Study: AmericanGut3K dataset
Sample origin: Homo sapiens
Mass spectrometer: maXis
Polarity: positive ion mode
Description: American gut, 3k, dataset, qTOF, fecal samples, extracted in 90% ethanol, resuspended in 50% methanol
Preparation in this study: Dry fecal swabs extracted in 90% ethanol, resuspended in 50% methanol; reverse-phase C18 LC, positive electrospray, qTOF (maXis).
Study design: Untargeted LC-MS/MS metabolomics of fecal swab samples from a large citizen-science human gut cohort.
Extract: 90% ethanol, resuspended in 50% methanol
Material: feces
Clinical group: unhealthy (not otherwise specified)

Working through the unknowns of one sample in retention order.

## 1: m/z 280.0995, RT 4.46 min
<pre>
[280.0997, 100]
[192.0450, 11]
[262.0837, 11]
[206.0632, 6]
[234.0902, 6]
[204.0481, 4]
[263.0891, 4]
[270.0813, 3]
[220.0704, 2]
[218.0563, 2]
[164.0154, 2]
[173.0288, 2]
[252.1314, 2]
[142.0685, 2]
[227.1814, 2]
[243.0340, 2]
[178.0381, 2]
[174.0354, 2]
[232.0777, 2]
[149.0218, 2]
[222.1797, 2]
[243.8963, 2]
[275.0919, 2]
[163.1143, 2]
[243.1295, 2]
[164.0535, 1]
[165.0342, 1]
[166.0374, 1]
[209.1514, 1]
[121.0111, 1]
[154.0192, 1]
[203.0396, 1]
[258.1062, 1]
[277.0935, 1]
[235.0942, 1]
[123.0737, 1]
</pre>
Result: Main product ions: 206.0632 C11H12NOS+, 204.0481 C11H10NOS+, 192.0450 C10H10NOS+. Best ion formula, uncertain: C14H18NO3S+.

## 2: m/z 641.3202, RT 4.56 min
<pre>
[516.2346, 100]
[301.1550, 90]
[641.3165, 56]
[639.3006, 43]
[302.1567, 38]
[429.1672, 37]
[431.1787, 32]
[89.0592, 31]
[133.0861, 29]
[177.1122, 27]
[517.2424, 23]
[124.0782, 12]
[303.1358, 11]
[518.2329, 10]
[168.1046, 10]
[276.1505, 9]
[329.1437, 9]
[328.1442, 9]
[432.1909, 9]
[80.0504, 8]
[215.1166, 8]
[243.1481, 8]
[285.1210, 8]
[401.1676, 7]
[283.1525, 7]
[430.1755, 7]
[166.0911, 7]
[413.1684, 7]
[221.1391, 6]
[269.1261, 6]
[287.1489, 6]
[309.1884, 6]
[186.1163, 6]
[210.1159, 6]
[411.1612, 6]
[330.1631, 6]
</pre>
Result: Low-mass fragments fit 89.0592 C4H9O2+, 80.0504 C5H6N+. Often a marker: 89.0592 (polyethylene glycol unit); isomers are possible. Formula candidates: C30H49N4O9S+ (93% of fragment height).

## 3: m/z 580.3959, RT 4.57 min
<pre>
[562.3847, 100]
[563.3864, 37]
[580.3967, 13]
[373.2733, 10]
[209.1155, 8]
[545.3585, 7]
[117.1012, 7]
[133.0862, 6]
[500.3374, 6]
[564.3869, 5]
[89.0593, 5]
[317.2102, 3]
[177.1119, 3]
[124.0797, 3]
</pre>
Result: Precursor loses H2O to 562.3847. Low-mass fragments fit 117.1012 C5H13N2O+. Formula candidates: C31H54N3O7+ (81% of fragment height).

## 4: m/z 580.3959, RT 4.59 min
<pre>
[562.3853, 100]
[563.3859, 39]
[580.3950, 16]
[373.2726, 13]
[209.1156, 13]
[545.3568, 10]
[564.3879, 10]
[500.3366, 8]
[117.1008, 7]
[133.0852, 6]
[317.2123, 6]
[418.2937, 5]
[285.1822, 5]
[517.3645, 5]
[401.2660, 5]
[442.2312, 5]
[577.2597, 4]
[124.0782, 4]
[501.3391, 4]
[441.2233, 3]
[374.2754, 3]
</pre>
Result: Precursor loses H2O to 562.3853, H2O + NH3 to 545.3568. Low-mass fragments fit 117.1008 C5H13N2O+. Formula candidates: C31H54N3O7+ (82% of fragment height).

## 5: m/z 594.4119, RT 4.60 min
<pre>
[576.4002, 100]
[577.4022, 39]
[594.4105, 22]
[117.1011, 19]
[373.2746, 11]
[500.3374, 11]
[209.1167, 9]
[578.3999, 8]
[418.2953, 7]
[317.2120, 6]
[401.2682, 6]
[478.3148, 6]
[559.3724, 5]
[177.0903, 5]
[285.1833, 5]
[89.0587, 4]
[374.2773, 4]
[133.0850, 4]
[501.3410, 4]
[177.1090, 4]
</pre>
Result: Precursor loses H2O to 576.4002. Low-mass fragments fit 117.1011 C5H13N2O+. Formula candidates: C32H56N3O7+ (95% of fragment height).

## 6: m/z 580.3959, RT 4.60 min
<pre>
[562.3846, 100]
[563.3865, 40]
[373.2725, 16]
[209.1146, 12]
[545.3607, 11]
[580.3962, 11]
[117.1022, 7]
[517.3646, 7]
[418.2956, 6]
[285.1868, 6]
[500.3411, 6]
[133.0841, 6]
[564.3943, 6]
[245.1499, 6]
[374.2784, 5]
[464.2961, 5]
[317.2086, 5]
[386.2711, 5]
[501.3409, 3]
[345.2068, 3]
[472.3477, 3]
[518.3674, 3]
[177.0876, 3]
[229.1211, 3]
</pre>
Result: Precursor loses H2O to 562.3846. Low-mass fragments fit 117.1022 C5H13N2O+.

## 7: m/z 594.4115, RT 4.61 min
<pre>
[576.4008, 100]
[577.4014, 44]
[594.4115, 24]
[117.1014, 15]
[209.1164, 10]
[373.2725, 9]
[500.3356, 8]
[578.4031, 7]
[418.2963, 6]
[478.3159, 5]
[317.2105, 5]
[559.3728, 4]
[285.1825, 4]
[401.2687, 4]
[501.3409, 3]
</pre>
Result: Precursor loses H2O to 576.4008. Low-mass fragments fit 117.1014 C5H13N2O+. Formula candidates: C32H56N3O7+ (95% of fragment height).

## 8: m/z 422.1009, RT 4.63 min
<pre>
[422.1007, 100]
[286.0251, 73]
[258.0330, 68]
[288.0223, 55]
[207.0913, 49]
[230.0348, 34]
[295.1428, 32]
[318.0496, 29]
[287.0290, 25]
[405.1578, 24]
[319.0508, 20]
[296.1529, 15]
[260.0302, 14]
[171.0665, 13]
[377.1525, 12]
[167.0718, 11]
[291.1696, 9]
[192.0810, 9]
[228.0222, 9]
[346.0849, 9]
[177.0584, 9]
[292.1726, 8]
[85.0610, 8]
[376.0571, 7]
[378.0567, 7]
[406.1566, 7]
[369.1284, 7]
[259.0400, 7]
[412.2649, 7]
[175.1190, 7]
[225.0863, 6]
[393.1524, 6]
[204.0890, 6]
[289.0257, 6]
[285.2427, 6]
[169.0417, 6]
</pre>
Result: Precursor loses C2H6O to 376.0571. Main product ions: 286.0251 C15H9ClNO3+, 230.0348 C13H9ClNO+, 207.0913 C13H16Cl+. [M+H]+ of C20H20ClNO7, probably O-Des[2-aminoethyl]-O-carboxymethyl dehydroamlodipine, CCOC(=O)c1c(COCC(=O)O)nc(C)c(C(=O)OC)c1-c1ccccc1Cl. Class: Benzene and substituted derivatives. Estimated probability 0.85.
Possible structures for C20H20ClNO7 [M+H]+ (probability): O-Des[2-aminoethyl]-O-carboxymethyl dehydroamlodipine, CCOC(=O)c1c(COCC(=O)O)nc(C)c(C(=O)OC)c1-c1ccccc1Cl (85%) | not listed (15%)

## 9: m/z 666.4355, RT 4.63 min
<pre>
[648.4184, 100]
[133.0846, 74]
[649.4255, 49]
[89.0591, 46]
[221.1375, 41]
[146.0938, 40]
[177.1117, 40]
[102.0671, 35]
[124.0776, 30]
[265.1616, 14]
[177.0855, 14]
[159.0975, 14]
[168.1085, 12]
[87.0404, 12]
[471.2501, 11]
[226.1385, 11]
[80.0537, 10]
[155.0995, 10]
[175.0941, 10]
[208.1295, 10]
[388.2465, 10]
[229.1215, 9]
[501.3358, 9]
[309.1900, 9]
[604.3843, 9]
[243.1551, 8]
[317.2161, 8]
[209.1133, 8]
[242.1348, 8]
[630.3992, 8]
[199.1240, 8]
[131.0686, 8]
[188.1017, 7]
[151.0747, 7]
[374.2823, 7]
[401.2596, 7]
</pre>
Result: Precursor loses H2O to 648.4184. Low-mass fragments fit 89.0591 C4H9O2+. Often a marker: 89.0591 (polyethylene glycol unit); isomers are possible.

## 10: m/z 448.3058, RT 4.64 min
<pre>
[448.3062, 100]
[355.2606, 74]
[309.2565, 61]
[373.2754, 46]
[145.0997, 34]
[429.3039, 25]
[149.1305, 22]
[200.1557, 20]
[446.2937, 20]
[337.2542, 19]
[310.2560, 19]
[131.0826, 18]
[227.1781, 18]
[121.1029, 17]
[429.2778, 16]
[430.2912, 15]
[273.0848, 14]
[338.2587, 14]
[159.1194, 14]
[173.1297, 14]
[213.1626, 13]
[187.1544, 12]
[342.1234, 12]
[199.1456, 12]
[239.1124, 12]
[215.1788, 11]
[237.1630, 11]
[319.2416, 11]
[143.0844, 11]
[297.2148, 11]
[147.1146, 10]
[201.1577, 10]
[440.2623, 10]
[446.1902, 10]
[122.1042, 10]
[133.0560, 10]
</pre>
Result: Precursor loses H2O to 430.2912, C2H5NO2 to 373.2754. Best ion formula, uncertain: C26H42NO5+. Class: Steroids and steroid derivatives. Estimated probability 0.80.

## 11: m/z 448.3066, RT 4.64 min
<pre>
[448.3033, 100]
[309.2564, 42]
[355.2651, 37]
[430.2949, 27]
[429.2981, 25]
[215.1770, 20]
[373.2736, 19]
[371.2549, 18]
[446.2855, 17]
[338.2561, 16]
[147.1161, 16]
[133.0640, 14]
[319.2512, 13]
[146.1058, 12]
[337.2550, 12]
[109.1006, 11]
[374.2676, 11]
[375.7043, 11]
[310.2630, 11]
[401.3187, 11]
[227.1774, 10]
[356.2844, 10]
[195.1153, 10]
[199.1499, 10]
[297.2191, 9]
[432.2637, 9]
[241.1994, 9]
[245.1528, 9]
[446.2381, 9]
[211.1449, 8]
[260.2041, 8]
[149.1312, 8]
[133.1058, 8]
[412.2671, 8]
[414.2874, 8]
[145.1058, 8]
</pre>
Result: Precursor loses H2O to 430.2949, C2H5NO2 to 373.2736. Best ion formula, uncertain: C26H42NO5+. Estimated probability 0.80.

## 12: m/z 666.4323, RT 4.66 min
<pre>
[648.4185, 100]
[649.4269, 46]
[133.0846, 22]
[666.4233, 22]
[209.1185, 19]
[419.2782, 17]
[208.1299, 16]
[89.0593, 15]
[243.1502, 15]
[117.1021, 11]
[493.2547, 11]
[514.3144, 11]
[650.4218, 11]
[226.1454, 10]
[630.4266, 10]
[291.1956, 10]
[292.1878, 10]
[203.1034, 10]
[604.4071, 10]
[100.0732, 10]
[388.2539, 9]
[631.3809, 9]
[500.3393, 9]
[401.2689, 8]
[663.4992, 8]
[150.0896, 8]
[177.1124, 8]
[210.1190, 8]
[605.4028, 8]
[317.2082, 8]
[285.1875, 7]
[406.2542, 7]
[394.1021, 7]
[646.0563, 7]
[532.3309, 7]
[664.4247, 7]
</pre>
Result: Precursor loses H2O to 648.4185. Low-mass fragments fit 117.1021 C5H13N2O+, 89.0593 C4H9O2+. Often a marker: 89.0593 (polyethylene glycol unit); isomers are possible.

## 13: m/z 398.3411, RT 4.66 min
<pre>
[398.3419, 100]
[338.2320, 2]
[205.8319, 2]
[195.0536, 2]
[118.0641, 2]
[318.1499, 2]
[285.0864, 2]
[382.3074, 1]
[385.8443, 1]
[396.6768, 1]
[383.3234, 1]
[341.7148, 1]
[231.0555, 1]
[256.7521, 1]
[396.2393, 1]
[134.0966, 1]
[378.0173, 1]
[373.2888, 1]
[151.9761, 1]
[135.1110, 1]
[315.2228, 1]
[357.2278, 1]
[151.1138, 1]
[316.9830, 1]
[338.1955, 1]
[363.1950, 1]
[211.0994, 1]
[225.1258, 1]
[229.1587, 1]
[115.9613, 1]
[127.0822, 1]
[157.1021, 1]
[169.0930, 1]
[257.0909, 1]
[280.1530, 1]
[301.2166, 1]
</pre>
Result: Best ion formula, uncertain: C27H44NO+. A better scan would help confirm this.

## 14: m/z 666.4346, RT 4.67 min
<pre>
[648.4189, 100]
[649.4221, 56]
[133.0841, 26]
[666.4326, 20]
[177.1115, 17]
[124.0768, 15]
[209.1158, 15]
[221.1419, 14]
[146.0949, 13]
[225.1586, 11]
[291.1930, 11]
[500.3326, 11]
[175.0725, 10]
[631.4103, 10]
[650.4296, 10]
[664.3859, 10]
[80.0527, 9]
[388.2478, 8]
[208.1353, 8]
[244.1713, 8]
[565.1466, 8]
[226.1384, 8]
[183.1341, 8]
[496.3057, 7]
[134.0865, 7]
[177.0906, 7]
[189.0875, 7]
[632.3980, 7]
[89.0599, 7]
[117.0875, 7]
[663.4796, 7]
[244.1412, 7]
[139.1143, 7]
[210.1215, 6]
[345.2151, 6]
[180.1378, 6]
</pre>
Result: Precursor loses H2O to 648.4189. Low-mass fragments fit 89.0599 C4H9O2+.

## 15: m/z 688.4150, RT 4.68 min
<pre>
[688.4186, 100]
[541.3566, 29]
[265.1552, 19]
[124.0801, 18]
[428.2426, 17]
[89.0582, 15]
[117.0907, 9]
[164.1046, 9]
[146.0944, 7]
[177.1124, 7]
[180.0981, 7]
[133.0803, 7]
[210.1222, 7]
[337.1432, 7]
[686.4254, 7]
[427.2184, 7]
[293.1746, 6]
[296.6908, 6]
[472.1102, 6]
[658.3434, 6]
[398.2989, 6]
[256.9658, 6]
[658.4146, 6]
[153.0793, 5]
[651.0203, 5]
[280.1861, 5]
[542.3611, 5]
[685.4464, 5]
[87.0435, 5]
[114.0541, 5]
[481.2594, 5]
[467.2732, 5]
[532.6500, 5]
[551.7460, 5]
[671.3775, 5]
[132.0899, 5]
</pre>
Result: Low-mass fragments fit 89.0582 C4H9O2+, 87.0435 C4H7O2+. Often a marker: 89.0582 (polyethylene glycol unit); isomers are possible.

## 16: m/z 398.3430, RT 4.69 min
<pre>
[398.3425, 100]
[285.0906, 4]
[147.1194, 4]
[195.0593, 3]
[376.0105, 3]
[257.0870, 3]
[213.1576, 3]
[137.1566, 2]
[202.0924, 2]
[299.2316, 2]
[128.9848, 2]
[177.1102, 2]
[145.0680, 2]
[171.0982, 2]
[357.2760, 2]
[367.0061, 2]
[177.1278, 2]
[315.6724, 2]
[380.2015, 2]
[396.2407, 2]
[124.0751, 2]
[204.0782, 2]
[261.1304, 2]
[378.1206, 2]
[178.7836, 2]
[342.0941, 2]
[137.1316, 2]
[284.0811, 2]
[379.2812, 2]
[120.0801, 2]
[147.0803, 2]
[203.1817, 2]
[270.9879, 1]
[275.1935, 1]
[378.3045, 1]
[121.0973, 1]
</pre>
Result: Best ion formula, uncertain: C27H44NO+. A better scan would help confirm this.
